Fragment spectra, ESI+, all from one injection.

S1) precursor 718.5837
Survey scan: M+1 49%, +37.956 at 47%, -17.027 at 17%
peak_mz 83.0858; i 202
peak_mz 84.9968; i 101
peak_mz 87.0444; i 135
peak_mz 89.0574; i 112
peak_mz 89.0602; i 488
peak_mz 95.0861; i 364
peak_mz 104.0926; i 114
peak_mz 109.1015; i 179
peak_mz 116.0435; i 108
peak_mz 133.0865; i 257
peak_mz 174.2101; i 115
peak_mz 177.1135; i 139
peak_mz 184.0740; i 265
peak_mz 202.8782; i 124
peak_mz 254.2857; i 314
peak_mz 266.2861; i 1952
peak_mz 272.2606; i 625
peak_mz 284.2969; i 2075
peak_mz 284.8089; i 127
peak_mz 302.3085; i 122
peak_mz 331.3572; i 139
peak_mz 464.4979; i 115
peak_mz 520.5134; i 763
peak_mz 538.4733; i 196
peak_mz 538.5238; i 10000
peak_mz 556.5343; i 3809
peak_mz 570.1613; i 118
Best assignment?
Best ion formula, uncertain: C40H80NO9+. The call may need more than this one scan. Retention time: 6.2 min. Collision energy 35.

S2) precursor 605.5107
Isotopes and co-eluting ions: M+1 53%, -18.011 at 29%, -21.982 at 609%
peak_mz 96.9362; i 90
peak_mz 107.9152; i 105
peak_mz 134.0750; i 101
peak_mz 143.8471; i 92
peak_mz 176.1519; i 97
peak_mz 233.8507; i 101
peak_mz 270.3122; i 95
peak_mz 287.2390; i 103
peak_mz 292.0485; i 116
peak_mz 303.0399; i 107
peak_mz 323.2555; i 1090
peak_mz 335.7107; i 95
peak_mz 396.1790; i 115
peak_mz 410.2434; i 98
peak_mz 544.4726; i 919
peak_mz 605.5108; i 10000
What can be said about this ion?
Best ion formula, uncertain: C36H70NaO5+. Another ion of the same compound would help confirm this. Retention time: 6.2 min. Collision energy 35.

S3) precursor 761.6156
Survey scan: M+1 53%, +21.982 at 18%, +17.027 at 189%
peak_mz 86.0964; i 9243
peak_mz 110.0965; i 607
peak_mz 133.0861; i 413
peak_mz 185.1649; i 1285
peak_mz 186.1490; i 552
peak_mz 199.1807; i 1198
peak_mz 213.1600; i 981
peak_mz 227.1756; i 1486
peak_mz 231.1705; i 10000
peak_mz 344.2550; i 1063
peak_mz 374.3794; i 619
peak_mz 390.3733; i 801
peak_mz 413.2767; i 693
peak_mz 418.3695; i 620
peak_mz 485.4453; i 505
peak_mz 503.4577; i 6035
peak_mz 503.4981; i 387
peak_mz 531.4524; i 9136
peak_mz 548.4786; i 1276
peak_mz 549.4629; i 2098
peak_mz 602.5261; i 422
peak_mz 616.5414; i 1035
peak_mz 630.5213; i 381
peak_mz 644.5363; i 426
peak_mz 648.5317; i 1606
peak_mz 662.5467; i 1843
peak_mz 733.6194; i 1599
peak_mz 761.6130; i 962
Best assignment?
Best ion formula, uncertain: C44H81N4O6+. Another ion of the same compound would help confirm this. Confidence 0.76. Retention time: 6.3 min. Collision energy 35.
Peaks: 86.0964 C5H12N+; 110.0965 C7H12N+; 185.1649 C10H21N2O+; 186.1490 C10H20NO2+; 199.1807 C11H23N2O+; 213.1600 C11H21N2O2+; 227.1756 C12H23N2O2+; 231.1705 C11H23N2O3+; 390.3733 C26H48NO+; 485.4453 C32H57N2O+; 503.4577 C32H59N2O2+; 531.4524 C33H59N2O3+; 548.4786 C33H62N3O3+; 549.4629 C33H61N2O4+; 616.5414 C38H70N3O3+; 644.5363 C39H70N3O4+; 662.5467 C39H72N3O5+ (C5H9NO lost); 733.6194 C43H81N4O5+ (CO lost); 761.6130 precursor

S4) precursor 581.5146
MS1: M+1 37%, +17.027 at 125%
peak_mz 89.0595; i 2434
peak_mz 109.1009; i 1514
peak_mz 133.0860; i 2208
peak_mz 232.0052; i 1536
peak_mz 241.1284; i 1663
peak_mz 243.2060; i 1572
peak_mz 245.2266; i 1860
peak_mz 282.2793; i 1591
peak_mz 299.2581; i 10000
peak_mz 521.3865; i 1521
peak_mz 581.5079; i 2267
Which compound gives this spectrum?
Best ion formula, uncertain: C36H69O5+. Confidence 0.59. Retention time: 6.3 min. Collision energy 35.
Peaks: 109.1009 C8H13+; 245.2266 C18H29+; 299.2581 C18H35O3+; 581.5079 precursor

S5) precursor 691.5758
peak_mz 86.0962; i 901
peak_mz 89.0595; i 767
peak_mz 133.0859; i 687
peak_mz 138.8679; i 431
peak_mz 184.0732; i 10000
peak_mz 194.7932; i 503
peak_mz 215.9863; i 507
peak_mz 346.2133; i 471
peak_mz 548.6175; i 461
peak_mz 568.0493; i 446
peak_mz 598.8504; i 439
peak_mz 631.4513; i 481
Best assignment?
C38H80N2O6P+; most likely C38H79N2O6P as [M+H]+. No structure assigned. Class: Sphingolipids. This scan alone may not settle the call. Confidence 0.88. The spectrum may be mixed. Retention time: 6.3 min. Collision energy 35.
Peaks: 86.0962 C5H12N+; 184.0732 C5H15NO4P+; 346.2133 C17H33NO4P+

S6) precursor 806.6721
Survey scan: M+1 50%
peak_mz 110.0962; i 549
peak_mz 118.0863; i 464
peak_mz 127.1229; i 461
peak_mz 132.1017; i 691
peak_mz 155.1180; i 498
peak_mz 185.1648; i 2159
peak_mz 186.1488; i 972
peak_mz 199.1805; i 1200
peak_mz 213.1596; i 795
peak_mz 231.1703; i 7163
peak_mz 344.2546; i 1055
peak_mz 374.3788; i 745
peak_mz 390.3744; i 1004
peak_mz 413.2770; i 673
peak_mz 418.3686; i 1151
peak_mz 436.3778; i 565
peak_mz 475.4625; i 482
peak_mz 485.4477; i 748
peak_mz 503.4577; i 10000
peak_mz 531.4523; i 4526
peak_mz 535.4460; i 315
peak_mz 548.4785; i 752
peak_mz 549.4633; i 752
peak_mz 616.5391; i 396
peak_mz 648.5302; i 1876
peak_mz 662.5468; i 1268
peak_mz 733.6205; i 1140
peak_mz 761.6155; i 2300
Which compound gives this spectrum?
Precursor loses C2H7N to 761.6155. Fragments with one fitting formula: 132.1017 C6H14NO2+, 110.0962 C7H12N+. No formula scored well. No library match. Retention time: 6.3 min. Collision energy 35.

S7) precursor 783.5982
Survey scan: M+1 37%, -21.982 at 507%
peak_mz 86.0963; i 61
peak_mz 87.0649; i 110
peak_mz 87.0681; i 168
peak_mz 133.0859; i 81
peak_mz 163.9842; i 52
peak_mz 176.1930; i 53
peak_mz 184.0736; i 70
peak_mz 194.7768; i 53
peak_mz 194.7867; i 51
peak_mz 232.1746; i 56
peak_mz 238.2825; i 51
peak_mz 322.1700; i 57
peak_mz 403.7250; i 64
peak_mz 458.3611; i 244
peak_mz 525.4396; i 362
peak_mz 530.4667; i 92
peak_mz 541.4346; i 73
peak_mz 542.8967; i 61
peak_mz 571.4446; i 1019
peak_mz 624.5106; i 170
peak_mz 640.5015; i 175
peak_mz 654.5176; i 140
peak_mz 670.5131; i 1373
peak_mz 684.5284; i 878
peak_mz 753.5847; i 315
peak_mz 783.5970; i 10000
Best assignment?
Best ion formula, uncertain: C44H80N4NaO6+. Another ion of the same compound would help confirm this. Confidence 0.76. Retention time: 6.3 min. Collision energy 35.
Peaks: 86.0963 C5H12N+; 184.0736 C10H11NNaO+; 753.5847 C43H78N4NaO5+ (CH2O lost); 783.5970 precursor

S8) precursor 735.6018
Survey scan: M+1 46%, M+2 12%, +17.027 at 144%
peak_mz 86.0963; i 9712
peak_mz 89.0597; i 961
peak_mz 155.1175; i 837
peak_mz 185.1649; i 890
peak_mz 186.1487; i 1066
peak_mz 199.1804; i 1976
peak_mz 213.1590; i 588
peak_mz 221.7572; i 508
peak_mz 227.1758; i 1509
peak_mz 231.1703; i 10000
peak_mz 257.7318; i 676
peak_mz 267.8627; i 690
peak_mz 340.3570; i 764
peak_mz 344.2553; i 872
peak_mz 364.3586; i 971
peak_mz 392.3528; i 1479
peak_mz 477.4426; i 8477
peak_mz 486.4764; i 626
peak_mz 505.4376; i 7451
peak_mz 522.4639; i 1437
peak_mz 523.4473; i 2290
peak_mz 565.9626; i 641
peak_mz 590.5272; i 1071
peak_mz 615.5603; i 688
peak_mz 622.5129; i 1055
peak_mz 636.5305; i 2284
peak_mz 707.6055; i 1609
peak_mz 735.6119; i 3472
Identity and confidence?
Precursor loses CO to 707.6055. Fragments with one fitting formula: 155.1175 C8H15N2O+, 89.0597 C4H9O2+, 86.0963 C5H12N+. Commonly read as 86.0963 (leucine or isoleucine immonium), though other structures fit. Candidate ion formulas, none certain: C40H84N2O7P+ (93% of fragment height). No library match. Retention time: 6.3 min. Collision energy 35.

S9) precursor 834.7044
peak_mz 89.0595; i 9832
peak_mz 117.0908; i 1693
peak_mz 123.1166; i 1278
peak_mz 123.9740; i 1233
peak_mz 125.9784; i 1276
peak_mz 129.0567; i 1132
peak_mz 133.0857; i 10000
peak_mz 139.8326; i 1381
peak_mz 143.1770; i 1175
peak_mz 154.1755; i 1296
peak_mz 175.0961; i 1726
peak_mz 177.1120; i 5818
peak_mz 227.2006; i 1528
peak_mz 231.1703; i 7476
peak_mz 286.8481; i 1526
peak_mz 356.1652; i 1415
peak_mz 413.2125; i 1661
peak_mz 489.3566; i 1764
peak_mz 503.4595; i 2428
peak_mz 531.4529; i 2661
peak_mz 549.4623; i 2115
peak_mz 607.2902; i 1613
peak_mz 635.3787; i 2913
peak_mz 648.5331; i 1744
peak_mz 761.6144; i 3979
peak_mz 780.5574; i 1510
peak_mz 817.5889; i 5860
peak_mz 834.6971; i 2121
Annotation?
Fragments with one fitting formula: 123.1166 C9H15+, 117.0908 C6H13O2+, 89.0595 C4H9O2+. Commonly read as 89.0595 (polyethylene glycol unit), though other structures fit. No formula scored well. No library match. The spectrum may be mixed. Retention time: 6.3 min. Collision energy 35.

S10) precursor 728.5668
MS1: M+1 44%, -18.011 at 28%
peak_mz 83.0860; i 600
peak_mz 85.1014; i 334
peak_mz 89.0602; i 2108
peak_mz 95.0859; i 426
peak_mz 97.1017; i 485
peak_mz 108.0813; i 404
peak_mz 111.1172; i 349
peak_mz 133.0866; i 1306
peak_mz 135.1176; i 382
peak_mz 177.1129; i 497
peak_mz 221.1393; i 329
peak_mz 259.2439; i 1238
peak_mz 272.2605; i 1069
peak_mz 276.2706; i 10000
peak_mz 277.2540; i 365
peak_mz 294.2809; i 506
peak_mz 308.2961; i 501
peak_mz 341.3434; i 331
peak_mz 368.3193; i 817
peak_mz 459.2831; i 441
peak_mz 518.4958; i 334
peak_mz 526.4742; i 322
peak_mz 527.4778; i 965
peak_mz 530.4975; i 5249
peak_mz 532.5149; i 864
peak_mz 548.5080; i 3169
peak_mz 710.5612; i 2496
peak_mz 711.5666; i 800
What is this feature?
Ion formula C41H78NO9+; adduct and structure open. Retention time: 6.3 min. Collision energy 35.

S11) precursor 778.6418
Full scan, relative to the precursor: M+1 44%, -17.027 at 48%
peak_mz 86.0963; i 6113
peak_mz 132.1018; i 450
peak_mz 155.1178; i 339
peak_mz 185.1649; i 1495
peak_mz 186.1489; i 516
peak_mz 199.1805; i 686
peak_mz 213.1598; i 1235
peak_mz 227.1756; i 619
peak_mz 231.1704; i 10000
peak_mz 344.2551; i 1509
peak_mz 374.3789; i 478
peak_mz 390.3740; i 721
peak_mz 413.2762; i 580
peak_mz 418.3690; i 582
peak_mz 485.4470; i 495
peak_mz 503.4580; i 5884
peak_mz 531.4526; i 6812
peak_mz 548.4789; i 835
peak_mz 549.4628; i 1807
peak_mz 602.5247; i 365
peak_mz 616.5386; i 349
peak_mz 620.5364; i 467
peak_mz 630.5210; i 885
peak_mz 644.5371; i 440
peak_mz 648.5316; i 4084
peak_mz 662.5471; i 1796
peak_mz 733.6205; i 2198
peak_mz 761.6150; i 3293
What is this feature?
Best ion formula, uncertain: C44H84N5O6+. Confidence 0.78. Retention time: 6.3 min. Collision energy 35.
Peaks: 86.0963 C5H12N+; 132.1018 C6H14NO2+; 185.1649 C10H21N2O+; 186.1489 C10H20NO2+; 199.1805 C11H23N2O+; 213.1598 C11H21N2O2+; 227.1756 C12H23N2O2+; 231.1704 C11H23N2O3+; 374.3789 C26H48N+; 390.3740 C26H48NO+; 413.2762 C20H37N4O5+; 418.3690 C27H48NO2+; 485.4470 C32H57N2O+; 503.4580 C32H59N2O2+; 531.4526 C33H59N2O3+; 548.4789 C33H62N3O3+; 549.4628 C33H61N2O4+; 620.5364 C37H70N3O4+; 644.5371 C39H70N3O4+; 662.5471 C39H72N3O5+; 733.6205 C43H81N4O5+ (CH3NO lost); 761.6150 C44H81N4O6+ (NH3 lost)

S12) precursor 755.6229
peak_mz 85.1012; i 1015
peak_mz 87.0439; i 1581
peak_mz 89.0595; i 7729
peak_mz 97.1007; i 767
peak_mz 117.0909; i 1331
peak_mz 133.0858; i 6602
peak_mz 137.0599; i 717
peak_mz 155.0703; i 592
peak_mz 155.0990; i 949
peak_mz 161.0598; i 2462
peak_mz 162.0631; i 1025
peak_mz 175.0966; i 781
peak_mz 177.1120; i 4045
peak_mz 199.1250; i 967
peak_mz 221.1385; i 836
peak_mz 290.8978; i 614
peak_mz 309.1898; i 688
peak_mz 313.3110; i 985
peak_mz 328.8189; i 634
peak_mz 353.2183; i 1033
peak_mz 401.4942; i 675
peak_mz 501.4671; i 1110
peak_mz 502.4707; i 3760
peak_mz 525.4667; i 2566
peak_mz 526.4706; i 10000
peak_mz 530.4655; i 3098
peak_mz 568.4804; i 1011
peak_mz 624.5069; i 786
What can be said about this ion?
C44H84NO8+; most likely C44H80O8 as [M+NH4]+. No structure assigned. What was isolated is the M+1 isotope of that ion. Confidence 0.75. The spectrum may be mixed. Retention time: 6.3 min. Collision energy 35.

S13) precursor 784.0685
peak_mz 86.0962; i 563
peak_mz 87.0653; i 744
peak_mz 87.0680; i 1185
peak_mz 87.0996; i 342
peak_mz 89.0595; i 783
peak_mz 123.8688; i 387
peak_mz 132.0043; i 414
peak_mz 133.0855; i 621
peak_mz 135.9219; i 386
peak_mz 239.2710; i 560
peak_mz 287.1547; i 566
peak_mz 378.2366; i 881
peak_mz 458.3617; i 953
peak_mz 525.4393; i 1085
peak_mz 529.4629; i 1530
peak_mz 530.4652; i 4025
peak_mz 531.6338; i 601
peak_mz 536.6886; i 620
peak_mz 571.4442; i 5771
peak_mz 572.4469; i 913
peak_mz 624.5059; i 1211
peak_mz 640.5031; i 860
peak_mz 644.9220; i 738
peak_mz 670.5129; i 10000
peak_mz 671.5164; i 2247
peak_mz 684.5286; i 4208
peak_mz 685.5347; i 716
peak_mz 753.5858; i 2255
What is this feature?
Fragments with one fitting formula: 89.0595 C4H9O2+, 86.0962 C5H12N+. No formula scored well. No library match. Retention time: 6.3 min. Collision energy 35.

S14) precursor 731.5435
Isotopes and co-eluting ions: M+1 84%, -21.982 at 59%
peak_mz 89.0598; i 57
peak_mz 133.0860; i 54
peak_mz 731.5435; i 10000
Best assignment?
Best ion formula, uncertain: C40H77NO8P+. What was isolated is the M+1 isotope of that ion. Confidence 0.76. Retention time: 6.3 min. Collision energy 35.

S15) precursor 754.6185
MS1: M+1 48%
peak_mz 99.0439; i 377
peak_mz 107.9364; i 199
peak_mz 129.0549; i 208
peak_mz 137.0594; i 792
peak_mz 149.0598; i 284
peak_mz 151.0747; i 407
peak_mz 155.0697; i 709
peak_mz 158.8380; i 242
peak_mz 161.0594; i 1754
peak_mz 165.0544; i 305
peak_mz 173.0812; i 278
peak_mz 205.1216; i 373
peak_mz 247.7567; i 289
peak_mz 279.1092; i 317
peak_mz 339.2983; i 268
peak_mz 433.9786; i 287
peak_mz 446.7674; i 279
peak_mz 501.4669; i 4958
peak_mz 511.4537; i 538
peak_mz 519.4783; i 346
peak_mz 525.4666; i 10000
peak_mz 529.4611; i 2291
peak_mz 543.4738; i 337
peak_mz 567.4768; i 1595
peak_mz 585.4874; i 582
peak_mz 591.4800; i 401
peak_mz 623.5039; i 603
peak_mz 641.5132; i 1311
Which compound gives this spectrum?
Best ion formula, uncertain: C44H84NO8+. This scan alone may not settle the call. Some main peaks are unassigned, so the spectrum may be mixed. Retention time: 6.4 min. Collision energy 35.

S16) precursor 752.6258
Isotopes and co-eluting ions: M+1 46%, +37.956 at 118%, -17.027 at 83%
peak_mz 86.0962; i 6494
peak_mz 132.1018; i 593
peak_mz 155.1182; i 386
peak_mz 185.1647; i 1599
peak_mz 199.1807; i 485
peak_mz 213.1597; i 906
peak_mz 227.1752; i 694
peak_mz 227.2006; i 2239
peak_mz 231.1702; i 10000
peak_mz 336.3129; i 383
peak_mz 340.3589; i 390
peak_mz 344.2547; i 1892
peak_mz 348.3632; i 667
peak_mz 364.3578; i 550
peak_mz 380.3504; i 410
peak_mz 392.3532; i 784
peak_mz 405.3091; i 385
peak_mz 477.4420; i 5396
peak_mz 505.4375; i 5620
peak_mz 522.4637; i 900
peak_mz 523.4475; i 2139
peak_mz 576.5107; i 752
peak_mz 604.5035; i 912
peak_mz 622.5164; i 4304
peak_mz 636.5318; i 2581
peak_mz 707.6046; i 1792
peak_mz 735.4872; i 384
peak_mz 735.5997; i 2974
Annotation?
Best ion formula, uncertain: C42H82N5O6+. Confidence 0.53. Retention time: 6.4 min. Collision energy 35.
Peaks: 86.0962 C5H12N+; 132.1018 C6H14NO2+; 185.1647 C10H21N2O+; 199.1807 C11H23N2O+; 213.1597 C11H21N2O2+; 227.1752 C12H23N2O2+; 227.2006 C14H27O2+; 231.1702 C11H23N2O3+; 344.2547 C17H34N3O4+; 348.3632 C24H46N+; 364.3578 C24H46NO+; 392.3532 C25H46NO2+; 477.4420 C30H57N2O2+; 505.4375 C31H57N2O3+; 523.4475 C31H59N2O4+; 604.5035 C36H66N3O4+; 636.5318 C37H70N3O5+; 707.6046 C41H79N4O5+ (CH3NO lost); 735.5997 C42H79N4O6+ (NH3 lost)

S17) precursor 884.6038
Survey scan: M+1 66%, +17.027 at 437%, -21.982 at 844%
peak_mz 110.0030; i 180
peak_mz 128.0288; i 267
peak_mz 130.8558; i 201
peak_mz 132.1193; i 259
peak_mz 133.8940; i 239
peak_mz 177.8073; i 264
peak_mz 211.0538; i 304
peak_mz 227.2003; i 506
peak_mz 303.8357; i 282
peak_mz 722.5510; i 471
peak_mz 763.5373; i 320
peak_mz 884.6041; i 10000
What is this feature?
Best ion formula, uncertain: C46H87NNaO13+. This scan alone may not settle the call. Retention time: 6.4 min. Collision energy 35.

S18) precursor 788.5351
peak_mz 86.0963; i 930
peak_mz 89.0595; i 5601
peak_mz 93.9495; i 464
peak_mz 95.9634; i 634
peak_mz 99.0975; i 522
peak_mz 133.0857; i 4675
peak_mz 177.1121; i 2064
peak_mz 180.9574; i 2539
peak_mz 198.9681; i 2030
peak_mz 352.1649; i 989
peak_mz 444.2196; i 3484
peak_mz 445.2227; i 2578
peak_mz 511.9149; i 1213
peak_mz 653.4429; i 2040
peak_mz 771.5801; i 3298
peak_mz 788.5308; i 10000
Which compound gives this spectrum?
Fragments with one fitting formula: 89.0595 C4H9O2+, 86.0963 C5H12N+. Commonly read as 89.0595 (polyethylene glycol unit), 86.0963 (leucine or isoleucine immonium), though other structures fit. No formula scored well. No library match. Retention time: 6.4 min. Collision energy 35.

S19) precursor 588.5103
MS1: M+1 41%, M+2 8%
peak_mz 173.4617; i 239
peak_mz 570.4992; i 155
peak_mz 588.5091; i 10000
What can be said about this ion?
Ion formula C36H66N3O3+; adduct and structure open. This scan alone may not settle the call. Retention time: 6.4 min. Collision energy 35.

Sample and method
Organism or sample type: Homo sapiens
MS platform: Obitrap ID-X Tribrid
Time: 834 days post-mortem
Method: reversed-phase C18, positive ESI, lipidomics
Decomposition stage: Skeletonised
Material: tibial bone
Clinical group: deceased body donor
Study: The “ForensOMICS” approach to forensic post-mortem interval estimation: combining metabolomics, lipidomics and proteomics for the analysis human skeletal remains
